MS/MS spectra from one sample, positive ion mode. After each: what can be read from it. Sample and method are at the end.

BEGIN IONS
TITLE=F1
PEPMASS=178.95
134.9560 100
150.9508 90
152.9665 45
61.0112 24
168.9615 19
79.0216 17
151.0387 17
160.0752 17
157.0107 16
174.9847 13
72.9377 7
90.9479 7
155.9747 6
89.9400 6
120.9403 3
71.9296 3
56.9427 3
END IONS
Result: Reads as inorganic or metal-containing ion. (p = 0.80). It comes off at 1.5 min.

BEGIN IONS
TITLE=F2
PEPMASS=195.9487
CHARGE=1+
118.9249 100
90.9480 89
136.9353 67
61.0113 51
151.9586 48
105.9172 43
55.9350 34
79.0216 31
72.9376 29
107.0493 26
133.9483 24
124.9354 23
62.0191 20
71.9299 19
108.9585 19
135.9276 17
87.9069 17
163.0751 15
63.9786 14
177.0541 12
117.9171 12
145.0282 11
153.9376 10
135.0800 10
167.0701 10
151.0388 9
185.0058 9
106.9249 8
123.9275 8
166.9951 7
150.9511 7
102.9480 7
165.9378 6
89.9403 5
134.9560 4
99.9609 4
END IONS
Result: Reads as inorganic or metal-containing ion. (p = 0.80). It comes off at 1.6 min.

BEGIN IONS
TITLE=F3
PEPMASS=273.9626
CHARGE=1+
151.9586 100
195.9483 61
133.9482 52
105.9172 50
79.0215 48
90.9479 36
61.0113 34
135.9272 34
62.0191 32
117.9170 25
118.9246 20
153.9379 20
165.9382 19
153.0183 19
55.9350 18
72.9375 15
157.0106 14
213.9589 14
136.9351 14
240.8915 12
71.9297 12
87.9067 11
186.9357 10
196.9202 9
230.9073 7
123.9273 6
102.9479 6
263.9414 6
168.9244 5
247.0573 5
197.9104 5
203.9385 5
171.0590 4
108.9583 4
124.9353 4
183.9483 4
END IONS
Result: Reads as inorganic or metal-containing ion. (p = 0.80). It comes off at 1.5 min.

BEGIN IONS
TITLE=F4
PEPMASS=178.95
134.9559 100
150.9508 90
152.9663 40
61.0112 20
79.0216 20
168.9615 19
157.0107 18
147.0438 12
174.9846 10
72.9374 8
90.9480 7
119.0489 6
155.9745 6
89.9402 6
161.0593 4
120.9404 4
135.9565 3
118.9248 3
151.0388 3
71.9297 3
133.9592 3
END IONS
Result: Reads as inorganic or metal-containing ion. (p = 0.80). It comes off at 1.5 min.

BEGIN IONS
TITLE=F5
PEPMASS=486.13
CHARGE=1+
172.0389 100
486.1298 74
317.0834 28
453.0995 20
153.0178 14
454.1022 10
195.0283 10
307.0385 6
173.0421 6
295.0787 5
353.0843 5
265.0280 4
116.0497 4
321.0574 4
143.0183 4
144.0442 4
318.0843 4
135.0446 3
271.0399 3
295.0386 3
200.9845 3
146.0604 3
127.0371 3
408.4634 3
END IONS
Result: Tentative composition C19H26NaO13+. The selected precursor is its M+1 isotope peak. It comes off at 1.6 min.

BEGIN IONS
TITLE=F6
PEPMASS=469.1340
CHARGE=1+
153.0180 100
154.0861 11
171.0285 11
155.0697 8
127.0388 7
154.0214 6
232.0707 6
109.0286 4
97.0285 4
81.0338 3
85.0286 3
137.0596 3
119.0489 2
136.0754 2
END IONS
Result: Small ions: 154.0861 C8H12NO2+, 127.0388 C6H7O3+. No confident formula. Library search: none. It comes off at 1.5 min.

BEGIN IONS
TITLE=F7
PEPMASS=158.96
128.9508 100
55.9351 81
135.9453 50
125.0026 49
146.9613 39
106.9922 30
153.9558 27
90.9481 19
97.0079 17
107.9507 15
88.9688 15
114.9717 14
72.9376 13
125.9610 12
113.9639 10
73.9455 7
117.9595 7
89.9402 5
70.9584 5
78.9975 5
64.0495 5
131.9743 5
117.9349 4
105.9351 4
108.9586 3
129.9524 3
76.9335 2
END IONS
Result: Reads as inorganic or metal-containing ion. (p = 0.80). It comes off at 1.6 min.

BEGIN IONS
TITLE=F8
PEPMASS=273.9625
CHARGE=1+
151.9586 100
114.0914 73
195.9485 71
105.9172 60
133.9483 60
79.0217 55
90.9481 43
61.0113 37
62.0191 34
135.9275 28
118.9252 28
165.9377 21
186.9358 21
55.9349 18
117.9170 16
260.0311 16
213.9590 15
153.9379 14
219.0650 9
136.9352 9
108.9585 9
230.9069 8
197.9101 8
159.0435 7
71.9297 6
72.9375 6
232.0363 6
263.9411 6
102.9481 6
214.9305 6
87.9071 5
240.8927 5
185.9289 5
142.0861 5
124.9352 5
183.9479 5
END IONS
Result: Reads as inorganic or metal-containing ion. (p = 0.80). It comes off at 1.6 min.

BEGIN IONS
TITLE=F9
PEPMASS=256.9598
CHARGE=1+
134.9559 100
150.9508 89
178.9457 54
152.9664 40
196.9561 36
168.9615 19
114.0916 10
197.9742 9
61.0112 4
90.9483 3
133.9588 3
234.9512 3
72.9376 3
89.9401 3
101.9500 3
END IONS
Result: Reads as inorganic or metal-containing ion. (p = 0.80). It comes off at 1.5 min.

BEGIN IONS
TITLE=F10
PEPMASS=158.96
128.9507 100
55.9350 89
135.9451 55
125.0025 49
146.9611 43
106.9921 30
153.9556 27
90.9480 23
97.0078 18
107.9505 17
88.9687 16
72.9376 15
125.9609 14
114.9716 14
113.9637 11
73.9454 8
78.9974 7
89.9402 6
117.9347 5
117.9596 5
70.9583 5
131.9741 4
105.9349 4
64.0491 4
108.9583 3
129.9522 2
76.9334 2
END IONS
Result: Reads as inorganic or metal-containing ion. (p = 0.80). It comes off at 1.5 min.

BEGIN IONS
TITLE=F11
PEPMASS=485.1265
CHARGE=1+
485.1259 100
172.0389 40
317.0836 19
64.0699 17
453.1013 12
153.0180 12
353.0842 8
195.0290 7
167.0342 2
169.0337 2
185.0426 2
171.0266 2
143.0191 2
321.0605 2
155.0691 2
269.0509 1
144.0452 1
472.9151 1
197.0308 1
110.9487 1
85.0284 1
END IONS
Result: No confident formula. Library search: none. It comes off at 1.5 min.

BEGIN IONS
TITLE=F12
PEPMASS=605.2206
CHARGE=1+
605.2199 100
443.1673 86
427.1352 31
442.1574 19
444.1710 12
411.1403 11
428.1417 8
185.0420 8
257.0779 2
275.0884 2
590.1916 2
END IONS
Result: No confident formula. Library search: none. It comes off at 1.6 min.

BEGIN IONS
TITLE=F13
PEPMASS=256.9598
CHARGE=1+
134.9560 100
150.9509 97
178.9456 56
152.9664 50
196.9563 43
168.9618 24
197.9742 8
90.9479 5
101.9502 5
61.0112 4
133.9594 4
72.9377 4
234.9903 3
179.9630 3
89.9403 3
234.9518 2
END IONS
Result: Reads as inorganic or metal-containing ion. (p = 0.80). It comes off at 1.5 min.

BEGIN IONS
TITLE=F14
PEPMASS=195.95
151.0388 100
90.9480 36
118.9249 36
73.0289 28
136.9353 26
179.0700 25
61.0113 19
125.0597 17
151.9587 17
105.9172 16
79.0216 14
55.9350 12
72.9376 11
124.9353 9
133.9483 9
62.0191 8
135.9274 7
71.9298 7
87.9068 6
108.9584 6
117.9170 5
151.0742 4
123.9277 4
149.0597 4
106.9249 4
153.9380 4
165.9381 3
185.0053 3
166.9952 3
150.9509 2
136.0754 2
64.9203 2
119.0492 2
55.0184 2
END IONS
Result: Reads as inorganic or metal-containing ion. (p = 0.80). It comes off at 1.5 min.

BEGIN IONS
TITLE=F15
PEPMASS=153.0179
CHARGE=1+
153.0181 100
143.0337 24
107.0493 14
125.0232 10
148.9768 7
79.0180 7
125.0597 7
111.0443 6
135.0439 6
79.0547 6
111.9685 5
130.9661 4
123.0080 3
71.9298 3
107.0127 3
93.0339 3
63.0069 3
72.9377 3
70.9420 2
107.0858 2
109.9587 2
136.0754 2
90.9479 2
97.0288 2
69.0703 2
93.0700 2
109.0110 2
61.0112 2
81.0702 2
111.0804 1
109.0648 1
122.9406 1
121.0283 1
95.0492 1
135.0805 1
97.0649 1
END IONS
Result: Small ions: 125.0232 C6H5O3+, 97.0288 C5H5O2+, 93.0339 C6H5O+, 79.0180 C5H3O+. No confident formula. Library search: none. It comes off at 1.5 min.

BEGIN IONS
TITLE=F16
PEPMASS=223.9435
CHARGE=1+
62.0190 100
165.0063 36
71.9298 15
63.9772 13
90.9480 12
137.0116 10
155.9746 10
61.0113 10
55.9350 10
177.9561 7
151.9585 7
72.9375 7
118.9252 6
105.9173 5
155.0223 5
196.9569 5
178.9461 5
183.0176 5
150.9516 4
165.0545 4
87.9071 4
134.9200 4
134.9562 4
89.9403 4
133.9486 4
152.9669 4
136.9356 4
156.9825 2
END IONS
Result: Reads as inorganic or metal-containing ion. (p = 0.80). It comes off at 1.5 min.

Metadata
Sample origin: Euphorbiaceae
Acquired on: Q-Exactive Plus
Preparation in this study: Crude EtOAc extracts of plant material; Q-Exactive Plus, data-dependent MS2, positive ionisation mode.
Extract: ethyl acetate
Setting: New Caledonia
Method: Q-Exactive Plus, ddMS2, positive mode
Material: plant crude extract
Title: New Caledonian Euphorbiaceae part1
